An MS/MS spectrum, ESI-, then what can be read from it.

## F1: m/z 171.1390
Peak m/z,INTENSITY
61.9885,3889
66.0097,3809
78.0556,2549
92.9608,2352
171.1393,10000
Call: The ion is C10H19O2-. Eluted at 30 s. Collision energy 40.

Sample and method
Acquired on: Thermo Orbitrap Exploris 120
Method: QC scan range m/z 150-400
Run type: pooled QC
This injection: chromatography: HILIC; Atlantis Premier BEH Z-HILIC Column (2.1 × 100 mm, 1.7 μm); material: Colon
Dataset: Untargeted metabolomics of the colon tissues from TIGARf/f mice and TIGARf/fVil1-Cre mice
Repository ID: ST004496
